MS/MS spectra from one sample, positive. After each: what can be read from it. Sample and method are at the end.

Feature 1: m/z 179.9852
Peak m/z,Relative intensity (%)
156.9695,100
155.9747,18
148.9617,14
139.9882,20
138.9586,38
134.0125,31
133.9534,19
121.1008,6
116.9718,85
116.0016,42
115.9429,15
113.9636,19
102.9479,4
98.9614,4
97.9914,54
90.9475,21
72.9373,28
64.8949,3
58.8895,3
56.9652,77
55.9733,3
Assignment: Likely inorganic or metal-containing ion. Retention time: 6.8 min.

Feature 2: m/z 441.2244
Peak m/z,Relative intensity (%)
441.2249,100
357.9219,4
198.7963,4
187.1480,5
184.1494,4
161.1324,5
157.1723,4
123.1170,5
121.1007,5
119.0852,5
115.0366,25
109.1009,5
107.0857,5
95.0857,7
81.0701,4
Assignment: [M+Na]+ of C24H34O6; best candidate, uncertain: COCC(Cc1ccc(OC)c(OC)c1)C(COC)Cc1ccc(OC)c(OC)c1. This scan alone may not settle the call. Retention time: 6.7 min.
Assigned peaks: m/z 81.0701 C6H9+; m/z 95.0857 C7H11+; m/z 107.0857 C8H11+; m/z 109.1009 C8H13+; m/z 115.0366 C3H8NaO3+; m/z 119.0852 C9H11+; m/z 121.1007 C9H13+; m/z 123.1170 C9H15+; m/z 161.1324 C12H17+; m/z 187.1480 C14H19+; m/z 441.2249 C24H34NaO6+ precursor
Chance of each structure for C24H34O6 [M+Na]+: COCC(Cc1ccc(OC)c(OC)c1)C(COC)Cc1ccc(OC)c(OC)c1, p=0.59; none of these, p=0.41

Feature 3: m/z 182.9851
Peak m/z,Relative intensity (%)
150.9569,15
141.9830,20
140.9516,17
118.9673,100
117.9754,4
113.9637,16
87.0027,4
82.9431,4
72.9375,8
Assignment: Likely inorganic or metal-containing ion. Retention time: 6.7 min.

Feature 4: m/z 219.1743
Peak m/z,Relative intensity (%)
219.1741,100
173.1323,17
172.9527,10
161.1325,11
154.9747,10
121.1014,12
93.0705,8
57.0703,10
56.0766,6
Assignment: C15H23O+; most likely C15H22O as [M+H]+. No structure assigned. Retention time: 6.6 min.
Assigned peaks: m/z 57.0703 C4H9+; m/z 93.0705 C7H9+; m/z 121.1014 C9H13+ (C6H10O lost); m/z 161.1325 C12H17+ (C3H6O lost); m/z 173.1323 C13H17+ (C2H6O lost); m/z 219.1741 C15H23O+ precursor
Chance of each structure for C15H22O [M+H]+: Turmerone, CC(C)=CC(=O)CC(C)C1=CCC(C)=CC1, p=0.30; CC(=O)C=CC12CCC(CC=C1C)C2(C)C, p=0.14; Tumerone, CC(C)=CC(=O)CC(C)C1=CC=C(C)CC1, p=0.10; none of these, p=0.46

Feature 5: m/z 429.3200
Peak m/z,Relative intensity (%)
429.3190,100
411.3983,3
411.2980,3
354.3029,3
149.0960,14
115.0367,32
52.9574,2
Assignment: Best ion formula, uncertain: C22H46NaO6+. This scan alone may not settle the call. Retention time: 6.8 min.
Assigned peaks: m/z 115.0367 C3H8NaO3+; m/z 149.0960 C10H13O+; m/z 429.3190 C22H46NaO6+ precursor

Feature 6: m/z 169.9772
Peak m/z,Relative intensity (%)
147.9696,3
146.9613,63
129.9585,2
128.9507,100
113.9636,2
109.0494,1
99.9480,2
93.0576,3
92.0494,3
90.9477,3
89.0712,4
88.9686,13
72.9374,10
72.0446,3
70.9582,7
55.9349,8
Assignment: Likely inorganic or metal-containing ion. Retention time: 6.9 min.

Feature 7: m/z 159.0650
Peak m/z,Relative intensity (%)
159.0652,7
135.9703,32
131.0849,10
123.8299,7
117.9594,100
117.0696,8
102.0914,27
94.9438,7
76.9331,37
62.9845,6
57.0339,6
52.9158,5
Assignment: Likely inorganic or metal-containing ion. This scan alone may not settle the call. Retention time: 6.6 min.

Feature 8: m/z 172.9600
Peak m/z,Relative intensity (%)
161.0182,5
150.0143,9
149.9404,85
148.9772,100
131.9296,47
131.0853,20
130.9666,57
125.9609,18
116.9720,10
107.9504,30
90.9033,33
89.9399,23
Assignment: Likely inorganic or metal-containing ion. Retention time: 6.5 min.

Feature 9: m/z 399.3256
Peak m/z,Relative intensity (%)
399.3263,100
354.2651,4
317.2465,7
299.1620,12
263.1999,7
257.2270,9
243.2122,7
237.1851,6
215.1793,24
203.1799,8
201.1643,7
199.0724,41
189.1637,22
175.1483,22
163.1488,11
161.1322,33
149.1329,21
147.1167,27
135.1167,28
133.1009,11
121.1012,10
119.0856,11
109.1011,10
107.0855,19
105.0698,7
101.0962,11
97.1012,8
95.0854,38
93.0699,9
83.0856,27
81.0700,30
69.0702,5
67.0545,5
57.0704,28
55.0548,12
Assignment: The ion is C27H43O2+. Class: Steroids and steroid derivatives. Retention time: 6.7 min.
Assigned peaks: m/z 55.0548 C4H7+; m/z 57.0704 C4H9+; m/z 67.0545 C5H7+; m/z 69.0702 C5H9+; m/z 81.0700 C6H9+; m/z 83.0856 C6H11+; m/z 93.0699 C7H9+; m/z 95.0854 C7H11+; m/z 97.1012 C7H13+; m/z 101.0962 C6H13O+; m/z 105.0698 C8H9+; m/z 107.0855 C8H11+; m/z 109.1011 C8H13+; m/z 119.0856 C9H11+; m/z 121.1012 C9H13+; m/z 133.1009 C10H13+; m/z 135.1167 C10H15+; m/z 147.1167 C11H15+; m/z 149.1329 C11H17+; m/z 161.1322 C12H17+; m/z 163.1488 C12H19+; m/z 175.1483 C13H19+; m/z 189.1637 C14H21+; m/z 201.1643 C15H21+; m/z 203.1799 C15H23+; m/z 215.1793 C16H23+; m/z 237.1851 C15H25O2+; m/z 257.2270 C19H29+; m/z 263.1999 C17H27O2+; m/z 317.2465 C21H33O2+ (C6H10 lost); m/z 399.3263 C27H43O2+ precursor
Chance of each structure: 3-hydroxy-5-cholestenoic acid, CC(CCCC(C)C1CCC2C3CC=C4CC(O)CCC4(C)C3CCC12C)C(=O)O as [M+H-H2O]+, p=0.10; 3beta,7beta-Dihydroxy-5beta-cholestan-26-oic acid, CC(CCCC(C)C1CCC2C3C(O)CC4CC(O)CCC4(C)C3CCC12C)C(=O)O as [M+H-2H2O]+, p=0.04; none of these, p=0.86

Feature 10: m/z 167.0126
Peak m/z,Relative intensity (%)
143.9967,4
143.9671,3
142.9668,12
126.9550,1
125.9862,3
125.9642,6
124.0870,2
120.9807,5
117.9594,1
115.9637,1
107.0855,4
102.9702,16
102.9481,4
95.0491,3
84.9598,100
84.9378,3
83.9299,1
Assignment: Likely inorganic or metal-containing ion. Retention time: 6.8 min.

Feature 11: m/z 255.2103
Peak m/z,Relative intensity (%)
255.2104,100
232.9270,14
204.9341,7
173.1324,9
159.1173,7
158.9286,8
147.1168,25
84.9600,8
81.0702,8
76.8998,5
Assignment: Best ion formula, uncertain: C19H27+. This scan alone may not settle the call. Retention time: 6.8 min.
Assigned peaks: m/z 81.0702 C6H9+; m/z 147.1168 C11H15+; m/z 159.1173 C12H15+ (C7H12 lost); m/z 173.1324 C13H17+ (C6H10 lost); m/z 255.2104 C19H27+ precursor

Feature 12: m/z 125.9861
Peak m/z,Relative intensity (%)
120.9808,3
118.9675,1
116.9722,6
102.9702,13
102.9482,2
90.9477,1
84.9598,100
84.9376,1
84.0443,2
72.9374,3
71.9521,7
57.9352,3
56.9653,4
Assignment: Likely inorganic or metal-containing ion. Retention time: 6.9 min.

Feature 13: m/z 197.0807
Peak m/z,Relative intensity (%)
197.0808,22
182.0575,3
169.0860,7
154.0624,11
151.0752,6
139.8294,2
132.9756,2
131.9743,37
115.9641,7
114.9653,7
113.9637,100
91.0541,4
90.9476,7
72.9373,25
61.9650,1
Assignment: C10H13O4+; most likely C10H12O4 as [M+H]+. No structure assigned. Some main peaks are unassigned, so the spectrum may be mixed. Retention time: 6.7 min.

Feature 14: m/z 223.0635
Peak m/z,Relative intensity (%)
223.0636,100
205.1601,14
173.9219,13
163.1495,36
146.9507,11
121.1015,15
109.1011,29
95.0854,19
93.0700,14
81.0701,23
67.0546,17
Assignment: Likely inorganic or metal-containing ion. This scan alone may not settle the call. Retention time: 6.8 min.

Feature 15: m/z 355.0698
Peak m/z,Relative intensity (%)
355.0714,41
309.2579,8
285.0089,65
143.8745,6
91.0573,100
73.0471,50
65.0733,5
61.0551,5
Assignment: Likely siloxane background ion. Retention time: 6.8 min.

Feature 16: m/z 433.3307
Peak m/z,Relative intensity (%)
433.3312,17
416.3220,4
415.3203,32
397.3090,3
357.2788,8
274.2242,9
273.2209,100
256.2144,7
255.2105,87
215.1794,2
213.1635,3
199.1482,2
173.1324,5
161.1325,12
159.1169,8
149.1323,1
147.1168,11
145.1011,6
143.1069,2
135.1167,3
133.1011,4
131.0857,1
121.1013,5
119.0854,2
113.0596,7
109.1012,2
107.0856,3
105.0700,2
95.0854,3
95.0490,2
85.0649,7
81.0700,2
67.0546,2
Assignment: Tentatively Barbourgenin, CC1C2C(CC3C4CCC5CC(O)CCC5(C)C4CCC32C)OC12CCC(CO)CO2 or a related isomer (C27H44O4, [M+H]+). Retention time: 6.8 min.
Assigned peaks: m/z 85.0649 C5H9O+; m/z 113.0596 C6H9O2+; m/z 121.1013 C9H13+; m/z 145.1011 C11H13+; m/z 147.1168 C11H15+; m/z 159.1169 C12H15+; m/z 161.1325 C12H17+; m/z 173.1324 C13H17+; m/z 255.2105 C19H27+; m/z 273.2209 C19H29O+; m/z 357.2788 C24H37O2+ (C3H8O2 lost); m/z 415.3203 C27H43O3+ (H2O lost); m/z 433.3312 C27H45O4+ precursor

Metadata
Source: Mus musculus
Mass spectrometer: Q Exactive
Latitude and longitude as deposited: 42.06 N, 87.67 W
Material: stool
Sleep: ad libitum
Strain: C57BL/6N
Treatment: BBS (control)
Time: necropsy
Method: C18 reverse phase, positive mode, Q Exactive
Extract: methanol-water (1:1)
Title: ONR Primary - Stool
